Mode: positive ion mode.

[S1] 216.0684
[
106.0631/0.03
107.0730/0.03
110.0595/0.04 C6H8NO+
122.0598/0.04
136.0390/0.12 C7H6NO2+ (C2H8OS lost)
138.0550/1.00 C7H8NO2+ (C2H6OS lost)
139.0567/0.08
152.0694/0.09 C8H10NO2+ (CH4OS lost)
154.0497/0.20 C7H8NO3+ (C2H6S lost)
]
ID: Tentatively 3,4-dimethoxy-2-(methylsulfinylmethyl)pyridine, COc1ccnc(CS(C)=O)c1OC (C9H13NO3S, [M+H]+). Class: Pyridines and derivatives. Observed at 29 s.
Ranked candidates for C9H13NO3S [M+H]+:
3,4-dimethoxy-2-(methylsulfinylmethyl)pyridine, COc1ccnc(CS(C)=O)c1OC, p=0.58
other, p=0.42

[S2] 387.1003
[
119.0723/0.08
120.0808/0.03
146.0601/0.05 C9H8NO+
164.0701/1.00 C9H10NO2+
165.0759/0.18
197.0677/0.02
387.1010/0.21 C19H19N2O5S+ (precursor)
]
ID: Tentatively O=C(O)Cc1ccc(CCOc2ccc(CC3SC(=O)NC3=O)cc2)nc1 (C19H18N2O5S, [M+H]+). Class: Phenol ethers. Observed at 195 s.
Ranked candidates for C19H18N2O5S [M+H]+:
O=C(O)Cc1ccc(CCOc2ccc(CC3SC(=O)NC3=O)cc2)nc1, p=0.65
other, p=0.35

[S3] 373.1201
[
132.0799/0.20 C9H10N+
133.0856/0.04
134.0593/0.09 C8H8NO+
135.0667/0.15 C8H9NO+•
136.0744/0.11 C8H10NO+ from *Cc1ccc(C(C)O)cn1
150.0906/1.00 C9H12NO+ from *CCc1ccc(C(C)O)cn1
151.0968/0.25
183.0877/0.03
355.1096/0.24 C19H19N2O3S+ (H2O lost)
356.1115/0.04
373.1199/0.32 C19H21N2O4S+ (precursor)
]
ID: [M+H]+ of C19H20N2O4S, probably Hydroxypioglitazone, CC(O)c1ccc(CCOc2ccc(CC3SC(=O)NC3=O)cc2)nc1. Class: Phenol ethers. Observed at 197 s.
Ranked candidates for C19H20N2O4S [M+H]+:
Hydroxypioglitazone, CC(O)c1ccc(CCOc2ccc(CC3SC(=O)NC3=O)cc2)nc1, p=0.82
CCc1ccc(C(O)COc2ccc(CC3SC(=O)NC3=O)cc2)nc1, p=0.06
other, p=0.12

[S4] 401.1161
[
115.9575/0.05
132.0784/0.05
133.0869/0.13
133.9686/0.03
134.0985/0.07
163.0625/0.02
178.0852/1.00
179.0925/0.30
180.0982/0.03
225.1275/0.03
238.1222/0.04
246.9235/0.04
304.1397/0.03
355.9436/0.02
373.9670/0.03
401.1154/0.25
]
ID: Ranked ion formulas (unconfirmed): C20H21N2O5S+ 0.40. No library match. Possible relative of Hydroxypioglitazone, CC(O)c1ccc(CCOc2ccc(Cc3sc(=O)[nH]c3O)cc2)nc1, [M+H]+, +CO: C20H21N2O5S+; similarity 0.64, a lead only. Observed at 212 s.

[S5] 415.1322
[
132.0800/0.07 C9H10N+
133.0870/0.15
134.0957/0.16 C9H12N+
192.1006/1.00 C11H14NO2+
193.1075/0.26
194.1109/0.03
225.0981/0.05
355.1095/0.02
415.1317/0.61 C21H23N2O5S+ (precursor)
]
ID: Tentatively CC1(c2ccc(CCOc3ccc(CC4SC(=O)NC4=O)cc3)nc2)OCCO1 or a related isomer (C21H22N2O5S, [M+H]+). Class: Phenol ethers. Observed at 213 s.

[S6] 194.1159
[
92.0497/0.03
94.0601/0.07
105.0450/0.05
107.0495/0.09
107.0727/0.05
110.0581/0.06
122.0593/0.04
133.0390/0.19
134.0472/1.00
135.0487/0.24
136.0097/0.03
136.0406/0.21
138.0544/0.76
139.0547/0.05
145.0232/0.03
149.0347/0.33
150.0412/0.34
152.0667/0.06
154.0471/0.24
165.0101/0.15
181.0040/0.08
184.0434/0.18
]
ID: Best ion formula, uncertain: C11H16NO2+. A better scan would help confirm this. Some main peaks are unassigned, so the spectrum may be mixed. Observed at 226 s.

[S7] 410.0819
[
181.0627/0.06 C7H14ClO3+
182.0715/0.31 C10H13ClN+
199.0259/0.02
217.0403/1.00 C13H10ClO+
218.0453/0.10
219.0381/0.18
331.2142/0.02
]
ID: Best ion formula, uncertain: C19H21ClNO5S+. Class: Benzene and substituted derivatives. Observed at 257 s.

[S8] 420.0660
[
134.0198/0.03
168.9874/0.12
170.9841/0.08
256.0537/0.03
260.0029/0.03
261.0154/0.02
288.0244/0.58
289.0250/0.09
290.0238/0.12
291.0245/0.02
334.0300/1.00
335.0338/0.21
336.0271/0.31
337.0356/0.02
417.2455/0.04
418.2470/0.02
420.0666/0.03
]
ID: Mass differences fit C5H8O4 to 288.0244. Ranked ion formulas (unconfirmed): C15H16F2N3O7S+ 0.11. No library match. Observed at 274 s.

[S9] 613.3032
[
180.0992/1.00
181.0650/0.04 C13H9O+
181.1020/0.10
225.0938/0.06
227.1194/0.06
241.1240/0.04
254.1210/0.05
296.1215/0.10 C13H18N3O5+
299.1376/0.43 C17H19N2O3+
300.1424/0.12
301.1496/0.05 C12H21N4O5+
309.2619/0.05
313.1533/0.39 C18H21N2O3+
314.1559/0.16
315.1730/0.06 C23H23O+
490.1909/0.05
490.2314/0.07 C28H32N3O5+
491.2183/0.04
564.2489/0.04 C34H34N3O5+ (CH7NO lost)
596.2761/0.22 C35H38N3O6+ (NH3 lost)
597.2798/0.08
613.3090/0.09
]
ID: Ion C35H41N4O6+, likely [M+H]+ of C35H40N4O6; structure open. Class: Tetrapyrroles and derivatives. Observed at 281 s.
Ranked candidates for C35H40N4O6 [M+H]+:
C=CC1=C(C)C(=Cc2[nH]c(Cc3[nH]c(C=C4NC(=O)C(C)=C4C=C)c(C)c3CCC(=O)OC)c(CCC(=O)OC)c2C)NC1=O, p=0.47
C=CC1=C(C)C(=O)NC1=Cc1[nH]c(Cc2[nH]c(C=C3NC(=O)C(C)=C3C=C)c(C)c2CCC(=O)OC)c(CCC(=O)OC)c1C, p=0.07
other, p=0.46

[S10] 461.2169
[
169.1040/0.12
173.0500/0.13
174.0585/0.05
183.0735/0.05
187.0816/0.05
197.0952/0.49 C14H13O+
198.0995/0.12
211.1094/0.07
215.1066/1.00 C14H15O2+
225.1275/0.32 C16H17O+
229.1208/0.05 C15H17O2+
239.1437/0.05 C17H19O+
239.1772/0.05 C18H23+
240.1806/0.06
243.1416/0.21
265.1578/0.07 C19H21O+
267.1132/0.05
267.1730/0.82 C19H23O+
268.1746/0.29
285.1858/0.35 C19H25O2+
286.1844/0.05
331.2094/0.07
]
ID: Ion C25H33O8+, likely [M+H]+ of C25H32O8; structure open. Observed at 306 s.

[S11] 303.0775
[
153.0684/0.04 C12H9+
154.0779/0.03
181.0642/0.31 C13H9O+
182.0716/0.70 C13H10O+•
183.0761/0.08
199.0295/0.03
217.0409/1.00 C13H10ClO+ (C4H6O2 lost)
218.0442/0.16
219.0382/0.27
]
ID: Best ion formula, uncertain: C17H16ClO3+. Observed at 310 s.
Ranked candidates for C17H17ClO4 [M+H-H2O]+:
Fenirofibrate, CC(C)(Oc1ccc(C(O)c2ccc(Cl)cc2)cc1)C(=O)O, p=0.30
other, p=0.70

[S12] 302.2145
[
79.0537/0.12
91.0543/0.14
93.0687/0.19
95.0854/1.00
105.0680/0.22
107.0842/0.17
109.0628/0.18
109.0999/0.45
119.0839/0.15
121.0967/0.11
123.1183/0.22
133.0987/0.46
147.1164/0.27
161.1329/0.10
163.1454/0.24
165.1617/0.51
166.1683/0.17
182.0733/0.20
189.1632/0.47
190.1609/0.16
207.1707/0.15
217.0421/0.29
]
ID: Small ions: 121.0967 C4H13N2O2+, 95.0854 C7H11+, 91.0543 C7H7+, 79.0537 C6H7+. No formula scored well. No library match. Observed at 323 s.

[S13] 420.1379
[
241.1004/0.05
242.1081/0.11 C14H13FN3+
254.1083/0.10 C15H13FN3+
255.1145/0.08
256.1210/0.15
257.1249/0.04
268.1226/0.09 C16H15FN3+
269.1270/0.04
270.1400/1.00 C16H17FN3+
271.1435/0.12
282.1379/0.22 C17H17FN3+
283.1436/0.04
284.1540/0.31 C17H19FN3+
296.1559/0.12 C18H19FN3+
298.1681/0.04
326.1301/0.14
327.1314/0.04
339.2159/0.04
340.1473/0.05
342.1586/0.10 C19H21FN3O2+ (CH2O2S lost)
344.1711/0.08
420.1345/0.12 C20H23FN3O4S+ (precursor)
]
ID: Tentatively Cc1cc(-c2ccc(N3CC(CO)OC3=O)cc2F)cnc1N1CCS(=O)CC1 or a related isomer (C20H22FN3O4S, [M+H]+). Observed at 354 s.
Ranked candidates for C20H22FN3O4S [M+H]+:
Cc1cc(-c2ccc(N3CC(CO)OC3=O)cc2F)cnc1N1CCS(=O)CC1, p=0.27
Cc1cc(-c2ccc(N3CC(C)OC3=O)cc2F)cnc1N1CCS(=O)(=O)CC1, p=0.06
other, p=0.67

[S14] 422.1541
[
201.0825/0.04 C12H10FN2+
241.1007/0.02
242.1084/0.07 C14H13FN3+
256.1239/0.08 C15H15FN3+
257.1302/0.04
270.1393/1.00 C16H17FN3+
271.1421/0.18
282.1398/0.04
284.1545/0.21 C17H19FN3+
285.1584/0.04
300.1156/0.02
315.1397/0.02
328.1448/0.04
342.1598/0.09 C19H21FN3O2+ (CH4O2S lost)
343.1641/0.03
344.1746/0.13 C19H23FN3O2+ (CH2O2S lost)
422.1530/0.34 C20H25FN3O4S+ (precursor)
]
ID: Tentatively CC(C)c1nc(N(C)S(C)(=O)=O)nc(-c2ccc(F)cc2)c1C=CC1OCCO1 or a related isomer (C20H24FN3O4S, [M+H]+). Observed at 356 s.

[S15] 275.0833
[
121.0278/0.31 C7H5O2+
138.9942/1.00 C7H4ClO+
139.9960/0.08
140.9909/0.25
233.0354/0.18 C13H10ClO2+ (C3H6 lost)
235.0316/0.05
]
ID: Tentatively (4-chlorophenyl)-(4-propan-2-yloxyphenyl)methanone, CC(C)Oc1ccc(C(=O)c2ccc(Cl)cc2)cc1 (C16H15ClO2, [M+H]+). Class: Benzene and substituted derivatives. Observed at 409 s.
Ranked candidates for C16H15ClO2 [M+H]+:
(4-chlorophenyl)-(4-propan-2-yloxyphenyl)methanone, CC(C)Oc1ccc(C(=O)c2ccc(Cl)cc2)cc1, p=0.55
(3-chlorophenyl)-(4-propan-2-yloxyphenyl)methanone, CC(C)Oc1ccc(C(=O)c2cccc(Cl)c2)cc1, p=0.15
(2-chlorophenyl)-(4-propan-2-yloxyphenyl)methanone, CC(C)Oc1ccc(C(=O)c2ccccc2Cl)cc1, p=0.12
other, p=0.18

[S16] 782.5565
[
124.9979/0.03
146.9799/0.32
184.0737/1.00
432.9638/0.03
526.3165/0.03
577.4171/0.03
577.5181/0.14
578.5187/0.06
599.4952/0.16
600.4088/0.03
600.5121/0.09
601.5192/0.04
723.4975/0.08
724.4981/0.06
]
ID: Best ion formula, uncertain: C42H80NNaO8P+. What was isolated is the M+2 isotope of that ion. Observed at 723 s.

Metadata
Organism: Homo sapiens
Mass spectrometer: maXis
Material: plasma
Data set: S aureus infection biomarkers
